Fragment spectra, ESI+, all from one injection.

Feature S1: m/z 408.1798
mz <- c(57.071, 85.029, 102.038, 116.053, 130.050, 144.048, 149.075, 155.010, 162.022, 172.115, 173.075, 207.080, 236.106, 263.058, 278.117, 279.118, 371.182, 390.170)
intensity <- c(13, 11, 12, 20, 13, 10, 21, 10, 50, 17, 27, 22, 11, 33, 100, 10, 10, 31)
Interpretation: Tentative formulas, best first: C16H30N3O7S+, score 0.70. The first would be C16H29N3O7S as [M+H]+. Assuming C16H30N3O7S+: fragments: 390.170 C16H28N3O6S+, 278.117 C10H20N3O4S+, 263.058 C10H15O6S+, 236.106 C8H18N3O3S+, 207.080 C7H15N2O3S+, 173.075 C7H13N2OS+, 172.115 C9H18NS+, 162.022 C5H8NO3S+, 149.075 C5H13N2OS+, 144.048 C6H10NOS+, 130.050 C5H8NO3+, 116.053 C5H10NS+, 102.038 C4H8NS+, 85.029 C4H5O2+, 57.071 C4H9+. Mass differences fit H2O to 390.170. Retention time: 99 s.

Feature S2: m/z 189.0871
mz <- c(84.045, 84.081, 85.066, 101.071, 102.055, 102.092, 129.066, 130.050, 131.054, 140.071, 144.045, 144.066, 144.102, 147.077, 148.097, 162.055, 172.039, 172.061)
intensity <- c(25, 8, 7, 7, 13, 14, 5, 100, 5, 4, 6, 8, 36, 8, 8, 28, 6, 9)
annotation <- c("C4H6NO+ (C3H7NO3 lost)", "C5H10N+ (C2H3NO4 lost)", "C5H9O+ (C2H4N2O3 lost)", "C4H9N2O+ (C3H4O3 lost)", "C4H8NO2+ (C3H5NO2 lost)", "C5H12NO+ (C2HNO3 lost)", "C5H9N2O2+ (C2H4O2 lost)", "C5H8NO3+ (C2H5NO lost)", NA, NA, NA, "C6H10NO3+ (CH3NO lost)", NA, "C5H11N2O3+ (C2H2O lost)", NA, NA, NA, "C7H10NO4+ (NH3 lost)")
Interpretation: Likely Aceglutamide, CC(=O)NC(CCC(N)=O)C(=O)O (C7H12N2O4, [M+H]+). Class: Carboxylic acids and derivatives. Confidence 0.71. Retention time: 97 s.
Ranked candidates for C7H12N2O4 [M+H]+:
Aceglutamide, CC(=O)NC(CCC(N)=O)C(=O)O: 0.71
not listed: 0.29

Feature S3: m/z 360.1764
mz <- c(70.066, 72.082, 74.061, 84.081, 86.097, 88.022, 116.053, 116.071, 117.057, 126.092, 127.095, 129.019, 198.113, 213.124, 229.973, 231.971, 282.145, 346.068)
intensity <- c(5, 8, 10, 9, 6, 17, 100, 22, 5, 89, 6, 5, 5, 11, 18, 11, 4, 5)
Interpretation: Low-mass fragments fit 129.019 C5H5O4+, 126.092 C7H12NO+, 116.071 C5H10NO2+, 86.097 C5H12N+, 84.081 C5H10N+. Retention time: 101 s.

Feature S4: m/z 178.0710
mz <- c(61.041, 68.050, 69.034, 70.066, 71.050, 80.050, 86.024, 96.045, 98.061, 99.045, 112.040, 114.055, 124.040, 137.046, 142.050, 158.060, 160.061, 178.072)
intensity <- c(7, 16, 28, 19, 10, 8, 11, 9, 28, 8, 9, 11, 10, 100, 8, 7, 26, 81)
annotation <- c(NA, "C4H6N+ (C2H6O5 lost)", "C4H5O+ (C2H7NO4 lost)", "C4H8N+ (C2H4O5 lost)", "C4H7O+ (C2H5NO4 lost)", "C5H6N+ (CH6O5 lost)", "C3H4NO2+ (C3H8O3 lost)", "C5H6NO+ (CH6O4 lost)", "C5H8NO+ (CH4O4 lost)", "C5H7O2+ (CH5NO3 lost)", "C5H6NO2+ (CH6O3 lost)", "C5H8NO2+ (CH2O2 + H2O lost)", "C6H6NO2+ (3 H2O lost)", NA, "C6H8NO3+ (2 H2O lost)", NA, "C6H10NO4+ (H2O lost)", "C6H12NO5+ precursor")
Interpretation: The ion is C6H12NO5+. Confidence 1.00. Retention time: 101 s.

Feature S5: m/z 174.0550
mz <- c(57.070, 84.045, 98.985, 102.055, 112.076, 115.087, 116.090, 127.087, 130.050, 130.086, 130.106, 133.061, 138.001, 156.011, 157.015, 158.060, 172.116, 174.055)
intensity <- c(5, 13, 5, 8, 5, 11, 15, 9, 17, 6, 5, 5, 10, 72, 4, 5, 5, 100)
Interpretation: Ion formula probably C10H8NO2+. Retention time: 99 s.

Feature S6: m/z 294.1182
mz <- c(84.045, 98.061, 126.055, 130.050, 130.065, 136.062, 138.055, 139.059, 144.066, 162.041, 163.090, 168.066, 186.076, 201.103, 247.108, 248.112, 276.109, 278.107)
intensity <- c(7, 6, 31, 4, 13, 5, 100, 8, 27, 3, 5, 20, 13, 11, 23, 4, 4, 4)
annotation <- c("C4H6NO+", "C5H8NO+ (C6H12O7 lost)", "C6H8NO2+ (C5H12O6 lost)", NA, "C9H8N+ (C2H12O8 lost)", NA, "C7H8NO2+ (C4H12O6 lost)", NA, "C6H10NO3+ (C5H10O5 lost)", NA, NA, "C8H10NO3+ (C3H10O5 lost)", "C8H12NO4+ (C3H8O4 lost)", NA, NA, NA, "C11H18NO7+ (H2O lost)", NA)
Interpretation: [M+H]+ of C11H19NO8; probably N-Acetylmuramic Acid, CC(=O)NC1C(O)OC(CO)C(O)C1OC(C)C(=O)O or a near isomer. Class: Organooxygen compounds. Confidence 0.86. Retention time: 100 s.
Ranked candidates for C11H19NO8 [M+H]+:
N-Acetylmuramic Acid, CC(=O)NC1C(O)OC(CO)C(O)C1OC(C)C(=O)O: 0.45
not listed: 0.55

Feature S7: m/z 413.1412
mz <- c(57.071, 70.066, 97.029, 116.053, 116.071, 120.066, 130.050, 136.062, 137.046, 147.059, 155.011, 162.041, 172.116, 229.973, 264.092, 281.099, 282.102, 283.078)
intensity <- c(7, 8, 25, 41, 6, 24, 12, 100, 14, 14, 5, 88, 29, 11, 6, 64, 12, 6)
annotation <- c("C4H9+", "C4H8N+", "C5H5O2+", NA, "C5H10NO2+", "C4H10NO3+", "C5H8NO3+", "C5H6N5+", "C5H5N4O+", NA, NA, "C6H4N5O+", NA, NA, NA, NA, NA, NA)
Interpretation: Tentatively N6-Threonylcarbamoyladenosine, CC(O)C(NC(=O)Nc1ncnc2c1ncn2C1OC(CO)C(O)C1O)C(=O)O (C15H20N6O8, [M+H]+). Class: Purine nucleosides. Confidence 0.68. Retention time: 103 s.
Ranked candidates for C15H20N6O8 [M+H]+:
N6-Threonylcarbamoyladenosine, CC(O)C(NC(=O)Nc1ncnc2c1ncn2C1OC(CO)C(O)C1O)C(=O)O: 0.68
not listed: 0.32

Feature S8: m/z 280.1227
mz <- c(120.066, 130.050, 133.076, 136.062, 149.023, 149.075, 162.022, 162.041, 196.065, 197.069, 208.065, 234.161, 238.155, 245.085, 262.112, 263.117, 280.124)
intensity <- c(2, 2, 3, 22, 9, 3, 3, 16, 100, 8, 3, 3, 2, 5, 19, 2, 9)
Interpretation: Tentative formulas, best first: C12H18N5OS+, score 0.89. The first would be C12H17N5OS as [M+H]+. Assuming C12H18N5OS+: assigned ions: 262.112 C12H16N5S+, 245.085 C12H13N4S+, 196.065 C7H10N5S+, 162.041 C6H4N5O+, 136.062 C5H6N5+. Mass differences fit H2O to 262.112. Retention time: 98 s.

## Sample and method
Organism: Streptomyces nojiriensis
Acquired on: Q Exactive HF
Study design: Culture extracts of Streptomyces nojiriensis JCM 3382 were profiled by LC-MS/MS and GNPS molecular networking to detect secondary metabolites such as nojirimycin, tambromycins, setomimycin and linearmycins. The three runs are replicate extracts of one strain with no comparison groups.
Material: culture extract
Genotype: wild type
Genome: CP071139
Strain: JCM 3382
Project: LC-MS/MS analaysis of Streptomyces nojiriensis JCM 3382 for secondary metabolite screening
Tags: Streptomyces nojiriensis JCM 3382, antibiotics, nojirimycin, biosynthetic gene cluster, secondary metabolism, comparative genomics
Repository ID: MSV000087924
